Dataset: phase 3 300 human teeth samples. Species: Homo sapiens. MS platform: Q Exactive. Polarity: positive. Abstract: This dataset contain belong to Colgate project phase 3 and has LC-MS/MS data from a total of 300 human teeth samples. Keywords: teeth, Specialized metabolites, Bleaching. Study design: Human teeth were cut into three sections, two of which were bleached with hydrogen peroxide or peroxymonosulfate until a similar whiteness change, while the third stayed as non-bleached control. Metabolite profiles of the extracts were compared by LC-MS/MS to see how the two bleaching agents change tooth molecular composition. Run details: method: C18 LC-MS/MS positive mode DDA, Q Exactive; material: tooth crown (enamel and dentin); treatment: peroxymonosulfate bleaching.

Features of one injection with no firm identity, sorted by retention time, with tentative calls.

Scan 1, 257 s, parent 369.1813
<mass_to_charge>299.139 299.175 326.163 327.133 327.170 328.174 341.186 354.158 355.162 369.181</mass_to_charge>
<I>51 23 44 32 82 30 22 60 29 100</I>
Likely formula C21H24N2O4 ([M+H]+, ion C21H25N2O4+). Estimated probability 0.99.
Fragment ions: 299.139: C17H19N2O3+; 299.175: C18H23N2O2+; 326.163: C19H22N2O3+•; 341.186: C20H25N2O3+; 354.158: C20H22N2O4+•; 369.181: precursor

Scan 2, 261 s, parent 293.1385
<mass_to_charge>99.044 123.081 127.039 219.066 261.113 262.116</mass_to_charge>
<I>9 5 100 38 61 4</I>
Tentative composition C16H21O5+. Estimated probability 0.55.
Fragment ions: 99.044: C5H7O2+; 127.039: C6H7O3+; 219.066: C12H11O4+; 261.113: C15H17O4+

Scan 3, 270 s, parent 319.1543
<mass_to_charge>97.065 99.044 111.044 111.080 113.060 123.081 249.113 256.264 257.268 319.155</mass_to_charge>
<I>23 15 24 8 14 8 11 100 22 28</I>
Tentative composition C18H23O5+.

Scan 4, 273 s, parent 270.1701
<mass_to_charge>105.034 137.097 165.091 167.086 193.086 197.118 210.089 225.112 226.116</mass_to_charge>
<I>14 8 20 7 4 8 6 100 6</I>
Tentative composition C14H24NO4+. Another ion of the same compound would help confirm this. Estimated probability 0.79.
Fragment ions: 105.034: C7H5O+; 137.097: C9H13O+; 165.091: C10H13O2+; 167.086: C13H11+; 193.086: C11H13O3+; 197.118: C11H17O3+; 225.112: C12H17O4+

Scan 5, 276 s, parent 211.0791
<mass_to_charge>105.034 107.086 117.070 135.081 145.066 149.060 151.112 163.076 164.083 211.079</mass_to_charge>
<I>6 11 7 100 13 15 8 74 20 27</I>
Likely formula C11H14O2S ([M+H]+, ion C11H15O2S+). Estimated probability 0.74.
Fragment ions: 105.034: C7H5O+; 107.086: C8H11+; 117.070: C9H9+; 135.081: C9H11O+; 145.066: C10H9O+; 149.060: C9H9O2+; 151.112: C10H15O+; 163.076: C10H11O2+; 164.083: C10H12O2+•; 211.079: precursor

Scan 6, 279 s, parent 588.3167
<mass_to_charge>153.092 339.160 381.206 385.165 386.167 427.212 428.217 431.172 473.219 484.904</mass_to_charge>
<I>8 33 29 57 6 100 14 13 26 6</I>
Formula candidates: C32H46NO9+ 0.58. Assuming C32H46NO9+: fragment formulas: 473.219 C26H33O8+, 431.172 C23H27O8+, 427.212 C25H31O6+, 385.165 C22H25O6+, 381.206 C24H29O4+, 339.160 C21H23O4+, 153.092 C9H13O2+.

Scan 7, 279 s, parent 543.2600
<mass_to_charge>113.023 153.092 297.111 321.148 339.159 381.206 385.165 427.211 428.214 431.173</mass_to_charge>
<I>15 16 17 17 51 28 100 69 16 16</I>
Low-mass fragments fit 113.023 C5H5O3+.

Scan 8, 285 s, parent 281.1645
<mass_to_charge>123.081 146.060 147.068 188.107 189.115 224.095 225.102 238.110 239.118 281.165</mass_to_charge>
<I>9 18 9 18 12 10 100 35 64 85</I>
Tentative composition C18H21N2O+. Estimated probability 0.73.
Fragment ions: 146.060: C9H8NO+; 188.107: C12H14NO+; 189.115: C12H15NO+•; 224.095: C14H12N2O+•; 225.102: C14H13N2O+; 238.110: C15H14N2O+•; 239.118: C15H15N2O+; 281.165: precursor

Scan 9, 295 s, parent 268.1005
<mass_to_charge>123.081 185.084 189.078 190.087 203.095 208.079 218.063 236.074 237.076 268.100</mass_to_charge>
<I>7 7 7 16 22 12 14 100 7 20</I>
Likely formula C13H17NO3S ([M+H]+, ion C13H18NO3S+). Estimated probability 0.84.
Fragment ions: 190.087: C11H12NO2+; 203.095: C12H13NO2+•; 208.079: C11H14NOS+; 218.063: C12H12NOS+; 236.074: C12H14NO2S+; 268.100: precursor

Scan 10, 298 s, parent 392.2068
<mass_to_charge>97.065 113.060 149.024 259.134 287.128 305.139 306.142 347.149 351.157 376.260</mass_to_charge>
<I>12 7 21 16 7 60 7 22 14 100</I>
Tentative composition C21H30NO6+. Estimated probability 0.55.
Fragment ions: 97.065: C6H9O+; 113.060: C6H9O2+; 149.024: C8H5O3+; 259.134: C16H19O3+; 287.128: C17H19O4+; 305.139: C17H21O5+; 347.149: C19H23O6+

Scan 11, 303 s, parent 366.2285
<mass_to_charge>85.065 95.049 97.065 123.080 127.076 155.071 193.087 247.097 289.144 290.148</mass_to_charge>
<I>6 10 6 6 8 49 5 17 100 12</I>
Likely formula C20H28O5 ([M+NH4]+, ion C20H32NO5+). Estimated probability 0.71.
Fragment ions: 85.065: C5H9O+; 95.049: C6H7O+; 97.065: C6H9O+; 127.076: C7H11O2+; 155.071: C8H11O3+; 193.087: C11H13O3+; 289.144: C17H21O4+

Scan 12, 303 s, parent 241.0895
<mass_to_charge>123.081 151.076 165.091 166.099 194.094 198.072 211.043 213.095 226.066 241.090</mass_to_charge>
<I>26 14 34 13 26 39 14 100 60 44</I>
Neutral losses: CO to 213.095. Formula candidates: C12H17O3S+ 0.83. Assuming C12H17O3S+: main product ions: 213.095 C11H17O2S+, 211.043 C10H11O3S+, 165.091 C10H13O2+, 151.076 C9H11O2+.

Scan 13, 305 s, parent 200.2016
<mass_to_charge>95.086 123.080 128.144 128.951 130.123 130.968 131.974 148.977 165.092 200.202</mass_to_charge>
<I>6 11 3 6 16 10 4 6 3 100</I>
Tentative composition C12H26NO+. A better scan would help confirm this.

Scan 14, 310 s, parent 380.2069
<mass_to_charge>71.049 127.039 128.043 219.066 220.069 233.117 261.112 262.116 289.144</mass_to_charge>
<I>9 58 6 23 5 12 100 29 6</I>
Likely formula C20H26O6 ([M+NH4]+, ion C20H30NO6+). Estimated probability 0.89.
Fragment ions: 71.049: C4H7O+; 127.039: C6H7O3+; 219.066: C12H11O4+; 233.117: C14H17O3+; 261.112: C15H17O4+; 289.144: C17H21O4+

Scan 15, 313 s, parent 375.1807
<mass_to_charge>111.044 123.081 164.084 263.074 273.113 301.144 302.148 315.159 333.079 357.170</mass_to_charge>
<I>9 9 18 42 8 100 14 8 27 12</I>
Likely formula C21H26O6 ([M+H]+, ion C21H27O6+). Estimated probability 0.85.
Fragment ions: 111.044: C6H7O2+; 164.084: C10H12O2+•; 273.113: C16H17O4+; 301.144: C18H21O4+; 357.170: C21H25O5+

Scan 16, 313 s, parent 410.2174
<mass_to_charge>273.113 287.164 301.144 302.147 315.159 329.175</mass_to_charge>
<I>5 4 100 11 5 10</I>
Formula candidates: C21H32NO7+ 0.63. Assuming C21H32NO7+: fragments: 329.175 C20H25O4+, 315.159 C19H23O4+, 301.144 C18H21O4+, 287.164 C18H23O3+.

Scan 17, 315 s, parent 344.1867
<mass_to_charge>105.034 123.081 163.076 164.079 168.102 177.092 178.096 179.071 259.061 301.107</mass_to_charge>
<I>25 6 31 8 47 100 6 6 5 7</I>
Tentative composition C20H26NO4+. Estimated probability 0.64.
Fragment ions: 105.034: C7H5O+; 163.076: C10H11O2+; 168.102: C9H14NO2+; 177.092: C11H13O2+; 179.071: C10H11O3+

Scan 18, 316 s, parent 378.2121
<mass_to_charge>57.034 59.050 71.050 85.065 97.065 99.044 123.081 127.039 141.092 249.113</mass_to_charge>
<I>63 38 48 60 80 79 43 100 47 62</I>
Likely formula C17H28O8 ([M+NH4]+, ion C17H32NO8+). Estimated probability 0.87.
Fragment ions: 57.034: C3H5O+; 59.050: C3H7O+; 71.050: C4H7O+; 85.065: C5H9O+; 97.065: C6H9O+; 99.044: C5H7O2+; 127.039: C6H7O3+; 141.092: C8H13O2+; 249.113: C14H17O4+

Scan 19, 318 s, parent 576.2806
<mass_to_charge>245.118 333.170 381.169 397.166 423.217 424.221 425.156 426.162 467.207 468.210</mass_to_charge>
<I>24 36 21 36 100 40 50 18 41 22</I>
No annotation.

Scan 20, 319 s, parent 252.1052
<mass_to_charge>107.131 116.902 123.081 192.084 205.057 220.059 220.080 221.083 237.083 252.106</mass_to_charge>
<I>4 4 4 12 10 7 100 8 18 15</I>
Tentative composition C13H18NO2S+. A better scan would help confirm this. Estimated probability 0.90.
Fragment ions: 192.084: C11H14NS+; 205.057: C11H11NOS+•; 220.080: C12H14NOS+; 237.083: C12H15NO2S+•; 252.106: precursor

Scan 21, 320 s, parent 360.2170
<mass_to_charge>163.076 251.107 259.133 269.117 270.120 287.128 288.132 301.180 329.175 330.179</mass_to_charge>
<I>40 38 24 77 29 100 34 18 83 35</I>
Neutral losses: CH5N to 329.175. Formula candidates: C21H30NO4+ 0.36.

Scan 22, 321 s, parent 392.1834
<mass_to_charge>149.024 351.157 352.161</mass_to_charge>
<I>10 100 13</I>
Formula candidates: C17H31NO7P+ 0.20; C22H27NNaO4+ 0.09.

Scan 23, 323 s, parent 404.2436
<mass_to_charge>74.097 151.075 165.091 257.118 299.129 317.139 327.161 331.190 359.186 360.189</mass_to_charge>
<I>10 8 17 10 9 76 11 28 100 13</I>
Tentative composition C23H34NO5+. Estimated probability 0.66.
Fragment ions: 74.097: C4H12N+; 151.075: C9H11O2+; 165.091: C10H13O2+; 257.118: C16H17O3+; 317.139: C18H21O5+; 327.161: C20H23O4+; 359.186: C21H27O5+

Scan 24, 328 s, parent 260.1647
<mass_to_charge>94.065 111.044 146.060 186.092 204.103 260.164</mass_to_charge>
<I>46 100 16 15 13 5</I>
Likely formula C16H21NO2 ([M+H]+, ion C16H22NO2+). Estimated probability 0.87.
Fragment ions: 94.065: C6H8N+; 111.044: C6H7O2+; 146.060: C9H8NO+; 186.092: C12H12NO+; 204.103: C12H14NO2+; 260.164: precursor

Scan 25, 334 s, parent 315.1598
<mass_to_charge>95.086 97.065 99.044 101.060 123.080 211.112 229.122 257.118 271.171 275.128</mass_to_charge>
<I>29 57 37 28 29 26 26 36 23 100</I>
Likely formula C19H22O4 ([M+H]+, ion C19H23O4+). A better scan would help confirm this. Estimated probability 0.72.
Fragment ions: 95.086: C7H11+; 97.065: C6H9O+; 99.044: C5H7O2+; 101.060: C5H9O2+; 211.112: C15H15O+; 229.122: C15H17O2+; 257.118: C16H17O3+; 271.171: C18H23O2+; 275.128: C16H19O4+

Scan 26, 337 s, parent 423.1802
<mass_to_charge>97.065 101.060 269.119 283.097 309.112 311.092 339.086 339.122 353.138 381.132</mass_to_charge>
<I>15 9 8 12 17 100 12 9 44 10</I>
Likely iron adduct ion: FeC16H35N2O7+. Estimated probability 0.55.

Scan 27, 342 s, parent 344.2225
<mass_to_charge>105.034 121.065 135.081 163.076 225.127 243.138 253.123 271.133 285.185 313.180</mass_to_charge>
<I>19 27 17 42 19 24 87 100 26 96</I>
Tentative composition C21H30NO3+. Estimated probability 0.63.
Fragment ions: 105.034: C7H5O+; 121.065: C8H9O+; 135.081: C9H11O+; 163.076: C10H11O2+; 225.127: C16H17O+; 243.138: C16H19O2+; 271.133: C17H19O3+; 313.180: C20H25O3+

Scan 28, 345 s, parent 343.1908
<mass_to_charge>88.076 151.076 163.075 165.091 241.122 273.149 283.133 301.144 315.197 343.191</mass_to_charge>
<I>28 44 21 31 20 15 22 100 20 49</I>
Likely formula C21H26O4 ([M+H]+, ion C21H27O4+). Estimated probability 0.87.
Fragment ions: 151.076: C9H11O2+; 163.075: C10H11O2+; 165.091: C10H13O2+; 241.122: C16H17O2+; 273.149: C17H21O3+; 283.133: C18H19O3+; 301.144: C18H21O4+; 315.197: C20H27O3+; 343.191: precursor

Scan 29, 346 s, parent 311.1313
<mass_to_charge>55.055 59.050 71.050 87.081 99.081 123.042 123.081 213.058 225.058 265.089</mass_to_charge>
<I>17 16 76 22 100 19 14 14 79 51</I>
Neutral losses: C2H6O to 265.089. Low-mass fragments fit 99.081 C6H11O+, 87.081 C5H11O+, 71.050 C4H7O+, 59.050 C3H7O+, 55.055 C4H7+. Formula candidates: C16H23O4S+ 0.35.

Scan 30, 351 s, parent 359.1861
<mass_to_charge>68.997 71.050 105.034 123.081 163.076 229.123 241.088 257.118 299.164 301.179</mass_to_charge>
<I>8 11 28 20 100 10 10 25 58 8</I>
Tentative composition C21H27O5+. Estimated probability 0.81.
Fragment ions: 68.997: C3HO2+; 71.050: C4H7O+; 105.034: C7H5O+; 163.076: C10H11O2+; 229.123: C15H17O2+; 257.118: C16H17O3+; 299.164: C19H23O3+

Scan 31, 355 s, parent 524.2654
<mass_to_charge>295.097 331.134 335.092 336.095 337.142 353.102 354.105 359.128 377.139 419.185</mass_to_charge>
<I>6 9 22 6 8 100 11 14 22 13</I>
Formula candidates: C30H38NO7+ 0.54. The first would be C30H37NO7 as [M+H]+. Assuming C30H38NO7+: fragments: 419.185 C26H27O5+, 377.139 C23H21O5+, 353.102 C20H17O6+, 335.092 C20H15O5+, 331.134 C22H19O3+, 295.097 C18H15O4+.

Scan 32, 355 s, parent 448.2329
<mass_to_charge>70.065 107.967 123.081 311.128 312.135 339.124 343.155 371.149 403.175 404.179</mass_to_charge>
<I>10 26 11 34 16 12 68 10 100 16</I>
Neutral losses: C2H7N to 403.175. Low-mass fragments fit 70.065 C4H8N+.

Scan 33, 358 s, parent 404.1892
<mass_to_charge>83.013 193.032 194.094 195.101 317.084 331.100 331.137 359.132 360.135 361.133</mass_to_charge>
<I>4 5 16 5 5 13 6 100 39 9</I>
Tentative composition C16H31NNaO9+. Another ion of the same compound would help confirm this. Estimated probability 0.61.
Fragment ions: 83.013: C4H3O2+; 193.032: C4H10NaO7+; 195.101: C11H15O3+; 317.084: C11H18NaO9+; 331.100: C12H20NaO9+; 331.137: C13H24NaO8+; 359.132: C14H24NaO9+

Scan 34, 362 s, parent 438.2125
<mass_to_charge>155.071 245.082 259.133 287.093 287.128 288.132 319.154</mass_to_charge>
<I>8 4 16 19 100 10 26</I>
Likely formula C22H28O8 ([M+NH4]+, ion C22H32NO8+). Estimated probability 0.79.
Fragment ions: 155.071: C8H11O3+; 245.082: C14H13O4+; 259.133: C16H19O3+; 287.128: C17H19O4+; 319.154: C18H23O5+
